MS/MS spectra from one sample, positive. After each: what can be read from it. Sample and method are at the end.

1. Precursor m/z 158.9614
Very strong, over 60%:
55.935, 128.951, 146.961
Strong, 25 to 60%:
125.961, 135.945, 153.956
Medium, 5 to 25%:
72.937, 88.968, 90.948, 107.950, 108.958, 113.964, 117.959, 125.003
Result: Likely inorganic or metal-containing ion. tR 3.2 min.

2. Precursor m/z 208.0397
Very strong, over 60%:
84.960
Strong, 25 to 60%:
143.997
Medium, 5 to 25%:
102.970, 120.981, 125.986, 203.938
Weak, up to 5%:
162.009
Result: Likely calcium adduct ion: CaC7H10N3O2+. tR 3.2 min.

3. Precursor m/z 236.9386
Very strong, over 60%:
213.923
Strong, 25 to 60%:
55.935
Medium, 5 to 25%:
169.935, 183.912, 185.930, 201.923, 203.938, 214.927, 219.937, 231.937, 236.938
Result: Likely inorganic or metal-containing ion. tR 3.3 min.

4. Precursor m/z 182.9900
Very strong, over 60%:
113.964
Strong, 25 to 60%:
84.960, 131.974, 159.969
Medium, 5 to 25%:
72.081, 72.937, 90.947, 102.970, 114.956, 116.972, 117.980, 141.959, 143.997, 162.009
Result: Likely inorganic or metal-containing ion. tR 3.3 min.

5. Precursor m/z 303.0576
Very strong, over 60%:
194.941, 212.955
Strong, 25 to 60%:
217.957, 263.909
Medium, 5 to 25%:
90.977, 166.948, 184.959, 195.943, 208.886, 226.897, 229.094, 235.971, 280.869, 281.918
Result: Likely inorganic or metal-containing ion. tR 3.3 min.

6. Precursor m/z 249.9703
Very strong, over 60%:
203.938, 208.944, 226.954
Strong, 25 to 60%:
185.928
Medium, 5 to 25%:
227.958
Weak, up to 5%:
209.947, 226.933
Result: Likely inorganic or metal-containing ion. tR 3.3 min.

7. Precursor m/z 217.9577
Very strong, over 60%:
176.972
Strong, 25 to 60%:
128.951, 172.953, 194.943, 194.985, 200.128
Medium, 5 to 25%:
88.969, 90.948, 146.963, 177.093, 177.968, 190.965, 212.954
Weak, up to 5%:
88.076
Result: Likely inorganic or metal-containing ion. tR 3.4 min.

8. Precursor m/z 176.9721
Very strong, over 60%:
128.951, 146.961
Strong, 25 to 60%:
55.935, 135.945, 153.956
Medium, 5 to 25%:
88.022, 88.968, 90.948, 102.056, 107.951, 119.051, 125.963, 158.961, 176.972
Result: Likely inorganic or metal-containing ion. tR 3.4 min.

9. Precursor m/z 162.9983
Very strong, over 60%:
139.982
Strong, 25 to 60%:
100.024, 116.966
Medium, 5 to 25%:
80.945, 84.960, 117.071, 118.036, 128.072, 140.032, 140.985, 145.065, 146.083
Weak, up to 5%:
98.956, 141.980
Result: Likely inorganic or metal-containing ion. tR 3.4 min.

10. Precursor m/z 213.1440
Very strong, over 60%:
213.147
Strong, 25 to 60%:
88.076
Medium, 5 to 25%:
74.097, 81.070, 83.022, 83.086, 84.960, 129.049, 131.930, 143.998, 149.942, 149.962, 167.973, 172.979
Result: Tentative composition C10H22NaO3+. Another ion of the same compound would help confirm this. tR 3.4 min.

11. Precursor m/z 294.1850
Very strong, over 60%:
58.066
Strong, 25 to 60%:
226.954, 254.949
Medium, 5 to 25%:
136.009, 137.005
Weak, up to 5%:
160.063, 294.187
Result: [M+H]+ of C20H23NO; best candidate, uncertain: E-10-Hydroxyamitriptyline, CN(C)CCC=C1c2ccccc2CC(O)c2ccccc21. Likely class: Dibenzocycloheptenes. A better scan would help confirm this. tR 3.4 min.
Chance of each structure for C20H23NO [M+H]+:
E-10-Hydroxyamitriptyline, CN(C)CCC=C1c2ccccc2CC(O)c2ccccc21 0.61
CN(C)CCCC1(O)c2ccccc2C=Cc2ccccc21 0.06
none of these 0.33
Assigned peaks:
58.066 C3H8N+
294.187 C20H24NO+ precursor

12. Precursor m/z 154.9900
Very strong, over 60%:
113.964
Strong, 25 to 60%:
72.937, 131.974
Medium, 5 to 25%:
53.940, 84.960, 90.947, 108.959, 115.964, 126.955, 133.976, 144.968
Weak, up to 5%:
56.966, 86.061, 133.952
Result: Likely inorganic or metal-containing ion. tR 3.4 min.

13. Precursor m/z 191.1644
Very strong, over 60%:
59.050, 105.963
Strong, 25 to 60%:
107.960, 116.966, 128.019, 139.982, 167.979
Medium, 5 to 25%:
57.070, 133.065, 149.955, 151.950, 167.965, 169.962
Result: Tentative composition C10H23O3+. Some main peaks are unassigned, so the spectrum may be mixed. tR 3.4 min.

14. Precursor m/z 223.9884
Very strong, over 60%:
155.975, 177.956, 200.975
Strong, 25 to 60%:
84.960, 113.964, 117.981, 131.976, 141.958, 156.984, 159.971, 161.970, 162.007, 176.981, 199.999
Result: Likely inorganic or metal-containing ion. A better scan would help confirm this. tR 3.5 min.

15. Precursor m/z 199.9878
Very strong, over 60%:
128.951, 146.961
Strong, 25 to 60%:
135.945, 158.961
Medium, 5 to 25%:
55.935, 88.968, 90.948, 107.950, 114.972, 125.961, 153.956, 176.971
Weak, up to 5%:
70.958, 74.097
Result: Likely inorganic or metal-containing ion. tR 3.5 min.

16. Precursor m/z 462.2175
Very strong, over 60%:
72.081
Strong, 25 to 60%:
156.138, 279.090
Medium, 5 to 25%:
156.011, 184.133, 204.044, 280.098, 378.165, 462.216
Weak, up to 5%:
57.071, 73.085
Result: Tentative composition C22H32N5O4S+. tR 3.5 min.
Assigned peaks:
57.071 C4H9+
72.081 C4H10N+
156.011 C6H6NO2S+
156.138 C9H18NO+
184.133 C10H18NO2+
279.090 C12H15N4O2S+
462.216 C22H32N5O4S+ precursor

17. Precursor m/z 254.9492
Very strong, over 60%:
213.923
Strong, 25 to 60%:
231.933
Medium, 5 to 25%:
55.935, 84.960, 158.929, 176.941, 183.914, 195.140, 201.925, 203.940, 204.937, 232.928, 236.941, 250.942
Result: Likely inorganic or metal-containing ion. tR 3.5 min.

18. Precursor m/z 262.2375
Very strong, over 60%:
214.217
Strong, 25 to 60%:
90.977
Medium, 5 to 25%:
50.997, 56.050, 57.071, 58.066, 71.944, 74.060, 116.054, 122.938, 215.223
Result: No confident formula. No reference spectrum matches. tR 3.5 min.

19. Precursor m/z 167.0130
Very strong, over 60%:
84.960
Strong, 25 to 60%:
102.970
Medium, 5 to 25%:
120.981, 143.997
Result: Likely inorganic or metal-containing ion. tR 3.5 min.

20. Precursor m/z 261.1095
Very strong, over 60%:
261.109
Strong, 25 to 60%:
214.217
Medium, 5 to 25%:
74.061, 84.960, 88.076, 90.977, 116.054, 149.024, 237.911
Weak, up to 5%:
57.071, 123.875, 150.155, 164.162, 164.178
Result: Likely inorganic or metal-containing ion. A better scan would help confirm this. tR 3.6 min.

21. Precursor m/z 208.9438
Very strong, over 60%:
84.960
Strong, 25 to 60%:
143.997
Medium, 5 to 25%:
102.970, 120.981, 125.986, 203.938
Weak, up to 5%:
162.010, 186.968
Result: Likely inorganic or metal-containing ion. tR 3.6 min.

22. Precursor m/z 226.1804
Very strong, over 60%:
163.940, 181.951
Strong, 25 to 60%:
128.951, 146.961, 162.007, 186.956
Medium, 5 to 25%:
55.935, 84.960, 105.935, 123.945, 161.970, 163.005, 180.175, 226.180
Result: Composition C13H24NO2+; not identified further. A better scan would help confirm this. Some main peaks are unassigned, so the spectrum may be mixed. tR 3.6 min.

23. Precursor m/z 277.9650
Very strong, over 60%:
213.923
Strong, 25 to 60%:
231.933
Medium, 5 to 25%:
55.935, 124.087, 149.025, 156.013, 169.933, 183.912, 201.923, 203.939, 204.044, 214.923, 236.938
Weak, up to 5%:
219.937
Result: Likely inorganic or metal-containing ion. tR 3.6 min.

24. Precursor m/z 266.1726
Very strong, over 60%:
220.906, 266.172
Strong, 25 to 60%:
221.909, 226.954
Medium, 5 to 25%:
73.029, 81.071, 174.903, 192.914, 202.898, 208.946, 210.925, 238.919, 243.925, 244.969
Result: Composition C13H25NNaO3+; not identified further. Another ion of the same compound would help confirm this. Some main peaks are unassigned, so the spectrum may be mixed. tR 3.6 min.

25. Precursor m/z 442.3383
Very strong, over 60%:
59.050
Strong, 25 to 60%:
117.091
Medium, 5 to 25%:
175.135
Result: Likely PPG (7), CC(O)COC(C)COC(C)COC(C)COC(C)COC(C)COC(C)CO (C21H44O8, [M+NH4]+). Likely class: Organooxygen compounds. tR 3.6 min.
Chance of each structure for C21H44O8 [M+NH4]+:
PPG (7), CC(O)COC(C)COC(C)COC(C)COC(C)COC(C)COC(C)CO 0.85
CC(O)COCC(C)OCC(C)OCC(C)OCC(C)OCC(C)OCC(C)O 0.03
none of these 0.12
Assigned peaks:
59.050 C3H7O+
117.091 C6H13O2+

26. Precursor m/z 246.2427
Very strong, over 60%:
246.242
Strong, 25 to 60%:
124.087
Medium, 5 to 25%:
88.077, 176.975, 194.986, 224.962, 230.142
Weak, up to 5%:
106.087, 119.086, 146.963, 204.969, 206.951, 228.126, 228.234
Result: Tentative composition C14H32NO2+. tR 3.6 min.

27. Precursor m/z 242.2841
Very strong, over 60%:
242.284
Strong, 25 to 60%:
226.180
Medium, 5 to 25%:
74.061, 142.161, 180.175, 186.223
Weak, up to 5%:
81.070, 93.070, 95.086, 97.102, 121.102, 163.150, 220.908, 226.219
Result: Composition C16H36N+; not identified further. A better scan would help confirm this. tR 3.6 min.

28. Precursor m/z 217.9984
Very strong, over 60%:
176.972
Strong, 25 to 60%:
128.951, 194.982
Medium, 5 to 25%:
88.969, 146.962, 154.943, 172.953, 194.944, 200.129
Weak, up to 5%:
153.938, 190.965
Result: Likely inorganic or metal-containing ion. tR 3.7 min.

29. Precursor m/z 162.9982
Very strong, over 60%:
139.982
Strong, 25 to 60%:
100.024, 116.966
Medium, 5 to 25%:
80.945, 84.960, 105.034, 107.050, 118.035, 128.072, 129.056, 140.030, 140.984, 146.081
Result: Likely inorganic or metal-containing ion. A better scan would help confirm this. tR 3.7 min.

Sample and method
MS platform: Q Exactive
Sample metadata: method: C18 RP-UHPLC, positive mode, Q Exactive; run type: blank
Data set: ONR HumanStudy
